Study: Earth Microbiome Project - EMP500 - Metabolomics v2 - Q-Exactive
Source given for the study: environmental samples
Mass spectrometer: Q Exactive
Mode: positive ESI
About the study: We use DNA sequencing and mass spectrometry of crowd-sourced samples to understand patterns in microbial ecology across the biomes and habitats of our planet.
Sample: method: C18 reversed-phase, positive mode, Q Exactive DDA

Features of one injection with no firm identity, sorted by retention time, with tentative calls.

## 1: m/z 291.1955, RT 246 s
**major (25-100%)** 81.070 [C6H9+] 83.049 [C5H7O+] 135.080 [C9H11O+] 149.096 [C10H13O+] 163.112 [C11H15O+] 273.184 291.195 [precursor]
**minor (0-25%)** 93.070 [C7H9+] 95.085 [C7H11+] 99.044 [C5H7O2+] 105.070 [C8H9+] 107.085 [C8H11+] 109.065 [C7H9O+] 119.086 [C9H11+] 121.065 [C8H9O+] 121.101 [C9H13+] 123.081 [C8H11O+] 145.101 [C11H13+] 147.080 [C10H11O+] 147.116 [C11H15+] 161.096 [C11H13O+] 205.122 [C13H17O2+ (C5H10O lost)]
Result: Ion formula C18H27O3+; adduct and structure open.

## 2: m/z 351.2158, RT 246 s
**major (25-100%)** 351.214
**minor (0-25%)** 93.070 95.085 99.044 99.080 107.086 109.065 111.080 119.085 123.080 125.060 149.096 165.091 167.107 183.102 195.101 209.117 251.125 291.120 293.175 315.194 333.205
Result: Losses from the precursor: H2O to 333.205, 2 H2O to 315.194. Small ions: 167.107 C10H15O2+, 149.096 C10H13O+, 125.060 C7H9O2+, 123.080 C8H11O+, 119.085 C9H11+, 111.080 C7H11O+, 109.065 C7H9O+, 107.086 C8H11+, 99.080 C6H11O+, 99.044 C5H7O2+, 95.085 C7H11+, 93.070 C7H9+. No confident formula. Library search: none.

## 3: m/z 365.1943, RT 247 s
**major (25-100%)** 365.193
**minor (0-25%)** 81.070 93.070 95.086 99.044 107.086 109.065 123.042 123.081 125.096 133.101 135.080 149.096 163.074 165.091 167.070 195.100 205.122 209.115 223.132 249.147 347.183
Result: Losses from the precursor: H2O to 347.183. Small ions: 149.096 C10H13O+, 135.080 C9H11O+, 133.101 C10H13+, 125.096 C8H13O+, 123.081 C8H11O+, 109.065 C7H9O+, 107.086 C8H11+, 99.044 C5H7O2+, 95.086 C7H11+, 93.070 C7H9+, 81.070 C6H9+. Candidate ion formulas, none certain: C18H30NaO6+, score 0.25. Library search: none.

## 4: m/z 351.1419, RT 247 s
**major (25-100%)** 93.070 [C7H9+] 95.085 [C7H11+] 99.044 [C5H7O2+] 99.081 [C6H11O+] 107.085 [C8H11+] 119.086 [C9H11+] 121.101 [C9H13+] 123.080 [C8H11O+] 125.060 [C7H9O2+] 125.096 [C8H13O+] 145.101 [C11H13+] 149.096 [C10H13O+] 167.107 [C10H15O2+] 183.101 [C10H15O3+] 189.127 [C13H17O+] 195.101 [C11H15O3+] 209.117 [C12H17O3+] 251.126 [C12H20NaO4+] 291.121 [C14H20NaO5+ (C2H4O2 lost)] 293.175 333.205 351.141 [precursor]
Result: Likely formula C16H24O7 ([M+Na]+, ion C16H24NaO7+).

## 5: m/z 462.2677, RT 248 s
**major (25-100%)** 126.022 [C2H8NO3S+] 208.064 [C7H14NO4S+] 209.132 [C16H17+] 213.164 [C16H21+] 227.143 [C16H19O+] 319.242 [C24H31+] 337.253 [C24H33O+] 462.267 [precursor]
**minor (0-25%)** 81.070 [C6H9+] 95.085 [C7H11+] 107.085 [C8H11+] 133.101 [C10H13+] 145.101 [C11H13+] 147.117 [C11H15+] 157.101 [C12H13+] 159.117 [C12H15+] 185.132 [C14H17+] 199.148 [C15H19+] 211.148 [C16H19+] 225.164 [C17H21+] 227.179 [C17H23+] 241.195 [C18H25+]
Result: Ion formula probably C26H40NO4S+.

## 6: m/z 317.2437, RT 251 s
**major (25-100%)** 198.185 [C12H24NO+]
**minor (0-25%)** 81.070 93.070 95.086 105.070 107.085 109.065 133.101 [C10H13+] 157.101 165.091 [C10H13O2+] 203.106 299.125 299.201 317.245 [precursor]
Result: Likely formula C16H32N2O4 ([M+H]+, ion C16H33N2O4+). A better scan would help confirm this.
Ranked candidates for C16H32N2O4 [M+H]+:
  45% 2-[2-(decanoylamino)ethyl-(2-hydroxyethyl)amino]acetic acid, CCCCCCCCCC(=O)NCCN(CCO)CC(=O)O
  55% something else

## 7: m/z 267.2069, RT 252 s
**major (25-100%)** 84.081 [C5H10N+] 138.128 [C9H16N+] 204.175 [C14H22N+ (CH5NO2 lost)] 267.207 [precursor]
**minor (0-25%)** 69.070 [C5H9+] 81.070 [C6H9+] 95.086 [C7H11+] 107.049 [C7H7O+] 109.065 [C7H9O+] 119.085 [C9H11+] 121.101 [C9H13+] 123.081 [C8H11O+] 127.112 [C8H15O+] 130.086 [C6H12NO2+] 133.101 [C10H13+] 139.112 [C9H15O+] 147.117 [C11H15+] 163.112 [C11H15O+] 209.117 222.185 [C14H24NO+ (CH3NO lost)] 249.148 249.187
Result: Tentatively 2-amino-6-(2-pentylpyrrol-1-yl)hexanoic acid, CCCCCc1cccn1CCCCC(N)C(=O)O (C15H26N2O2, [M+H]+). Likely class: Carboxylic acids and derivatives. A better scan would help confirm this.
Ranked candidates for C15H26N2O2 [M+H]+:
  57% 2-amino-6-(2-pentylpyrrol-1-yl)hexanoic acid, CCCCCc1cccn1CCCCC(N)C(=O)O
  3% CCCC=CCC=CC=NCCCCC(N)C(=O)O (in silico)
  40% something else

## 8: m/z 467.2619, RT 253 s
**major (25-100%)** 251.125 [C12H20NaO4+]
**minor (0-25%)** 59.050 95.086 99.044 101.060 107.085 111.042 121.065 [C8H9O+] 123.042 [C5H8NaO2+] 123.080 137.096 167.067 [C7H12NaO3+] 195.098 207.099 233.115 [C12H18NaO3+] 265.141 [C13H22NaO4+] 291.158 293.136 [C14H22NaO5+] 309.167 [C15H26NaO5+] 351.178 [C17H28NaO6+] 467.263 [precursor]
Result: Ion formula probably C23H40NaO8+.
